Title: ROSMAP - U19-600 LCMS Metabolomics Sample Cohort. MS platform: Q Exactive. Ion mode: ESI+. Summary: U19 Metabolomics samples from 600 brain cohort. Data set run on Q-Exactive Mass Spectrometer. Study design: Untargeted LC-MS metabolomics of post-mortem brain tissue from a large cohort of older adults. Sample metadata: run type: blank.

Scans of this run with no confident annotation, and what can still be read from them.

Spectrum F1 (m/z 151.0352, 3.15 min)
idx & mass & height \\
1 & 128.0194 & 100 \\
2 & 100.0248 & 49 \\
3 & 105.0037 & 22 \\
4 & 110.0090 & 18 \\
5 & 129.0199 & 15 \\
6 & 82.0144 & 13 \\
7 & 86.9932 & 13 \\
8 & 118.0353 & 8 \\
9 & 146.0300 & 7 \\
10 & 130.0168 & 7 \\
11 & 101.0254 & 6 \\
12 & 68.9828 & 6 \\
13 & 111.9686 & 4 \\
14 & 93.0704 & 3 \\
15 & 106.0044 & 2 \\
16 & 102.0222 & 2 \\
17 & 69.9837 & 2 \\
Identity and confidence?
Reads as magnesium adduct ion (MgC5H7N2O2+). (p = 0.79)

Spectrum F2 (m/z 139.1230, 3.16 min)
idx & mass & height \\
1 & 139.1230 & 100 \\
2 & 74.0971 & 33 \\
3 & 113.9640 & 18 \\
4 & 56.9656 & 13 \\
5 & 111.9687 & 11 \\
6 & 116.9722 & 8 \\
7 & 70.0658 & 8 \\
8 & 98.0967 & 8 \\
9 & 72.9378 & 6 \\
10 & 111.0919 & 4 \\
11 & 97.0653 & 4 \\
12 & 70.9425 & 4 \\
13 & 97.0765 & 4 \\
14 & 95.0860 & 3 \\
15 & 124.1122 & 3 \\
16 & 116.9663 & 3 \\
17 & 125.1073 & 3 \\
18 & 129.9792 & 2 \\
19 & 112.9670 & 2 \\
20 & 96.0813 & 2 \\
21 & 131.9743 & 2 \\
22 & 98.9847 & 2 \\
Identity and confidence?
Losses from the precursor: C2H4 to 111.0919, C3H6 to 97.0765. Tentative composition C8H15N2+. The call may need more than this one scan.

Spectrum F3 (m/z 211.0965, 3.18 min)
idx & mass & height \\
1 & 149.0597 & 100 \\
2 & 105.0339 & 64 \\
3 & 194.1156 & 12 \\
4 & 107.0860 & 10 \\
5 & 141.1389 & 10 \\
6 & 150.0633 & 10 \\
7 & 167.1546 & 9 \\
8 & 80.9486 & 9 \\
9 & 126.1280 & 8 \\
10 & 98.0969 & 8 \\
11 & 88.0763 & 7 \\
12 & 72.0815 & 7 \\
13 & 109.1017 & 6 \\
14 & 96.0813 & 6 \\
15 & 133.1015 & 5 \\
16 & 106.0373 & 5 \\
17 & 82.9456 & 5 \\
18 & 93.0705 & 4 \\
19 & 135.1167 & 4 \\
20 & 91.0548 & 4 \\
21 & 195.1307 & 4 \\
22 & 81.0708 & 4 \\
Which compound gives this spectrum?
Ion C11H15O4+, likely [M+H]+ of C11H14O4; structure open. (p = 0.81).
Candidates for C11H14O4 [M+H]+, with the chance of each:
2-(2-Hydroxyethoxy)ethyl benzoate, O=C(OCCOCCO)c1ccccc1 0.42
not listed 0.58

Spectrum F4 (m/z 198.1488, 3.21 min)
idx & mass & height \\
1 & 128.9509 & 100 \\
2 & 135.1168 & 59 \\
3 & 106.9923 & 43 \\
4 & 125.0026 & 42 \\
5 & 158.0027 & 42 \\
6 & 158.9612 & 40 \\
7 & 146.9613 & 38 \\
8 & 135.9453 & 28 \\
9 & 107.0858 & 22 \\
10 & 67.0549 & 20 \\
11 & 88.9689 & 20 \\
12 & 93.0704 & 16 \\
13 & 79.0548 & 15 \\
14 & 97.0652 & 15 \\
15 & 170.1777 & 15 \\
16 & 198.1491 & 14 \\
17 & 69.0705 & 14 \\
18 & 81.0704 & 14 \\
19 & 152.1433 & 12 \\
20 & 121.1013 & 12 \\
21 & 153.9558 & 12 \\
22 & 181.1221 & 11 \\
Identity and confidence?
Losses from the precursor: NH3 to 181.1221, CH2O2 to 152.1433, C3H9NO2 to 107.0858. Tentative composition C11H20NO2+. Some main peaks are unassigned, so the spectrum may be mixed.

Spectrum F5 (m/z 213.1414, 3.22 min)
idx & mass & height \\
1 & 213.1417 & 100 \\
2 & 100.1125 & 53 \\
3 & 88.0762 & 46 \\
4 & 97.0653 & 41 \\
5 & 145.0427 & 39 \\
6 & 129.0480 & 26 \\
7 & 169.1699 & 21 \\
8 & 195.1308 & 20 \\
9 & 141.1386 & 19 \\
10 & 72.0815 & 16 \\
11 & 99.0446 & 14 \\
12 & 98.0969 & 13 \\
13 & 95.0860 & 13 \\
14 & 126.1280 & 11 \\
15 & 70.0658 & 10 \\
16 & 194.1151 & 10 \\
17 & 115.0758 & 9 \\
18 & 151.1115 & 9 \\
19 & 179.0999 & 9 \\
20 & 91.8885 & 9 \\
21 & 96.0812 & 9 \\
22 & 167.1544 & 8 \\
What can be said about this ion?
Losses from the precursor: H2O to 195.1308. Formula: undetermined. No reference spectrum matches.

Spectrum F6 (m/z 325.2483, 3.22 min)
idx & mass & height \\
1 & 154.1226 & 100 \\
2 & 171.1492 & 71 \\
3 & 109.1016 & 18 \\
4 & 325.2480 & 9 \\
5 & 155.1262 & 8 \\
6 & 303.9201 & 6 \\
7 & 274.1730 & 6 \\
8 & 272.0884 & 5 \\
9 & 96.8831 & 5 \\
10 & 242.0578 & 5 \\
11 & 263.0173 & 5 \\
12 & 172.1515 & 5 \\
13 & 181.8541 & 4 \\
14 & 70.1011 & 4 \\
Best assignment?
Ion C18H33N2O3+, likely [M+H]+ of C18H32N2O3; structure open. A better scan would help confirm this. (p = 0.80)

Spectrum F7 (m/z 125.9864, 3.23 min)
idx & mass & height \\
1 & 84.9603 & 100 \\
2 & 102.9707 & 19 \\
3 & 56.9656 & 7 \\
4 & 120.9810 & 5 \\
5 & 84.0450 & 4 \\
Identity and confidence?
Reads as calcium adduct ion (CaC3H4NO2+). (p = 0.65)

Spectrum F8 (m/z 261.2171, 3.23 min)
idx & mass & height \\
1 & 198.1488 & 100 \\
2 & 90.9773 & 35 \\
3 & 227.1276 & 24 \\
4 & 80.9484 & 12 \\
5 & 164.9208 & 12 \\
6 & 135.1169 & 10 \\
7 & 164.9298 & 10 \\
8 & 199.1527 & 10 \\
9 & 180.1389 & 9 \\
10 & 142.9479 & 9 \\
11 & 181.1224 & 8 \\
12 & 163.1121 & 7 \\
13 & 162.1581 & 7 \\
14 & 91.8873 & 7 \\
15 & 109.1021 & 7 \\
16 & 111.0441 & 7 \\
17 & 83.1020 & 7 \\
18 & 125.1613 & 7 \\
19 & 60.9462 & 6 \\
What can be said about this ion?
Tentative composition C13H29N2O3+. (p = 0.51)
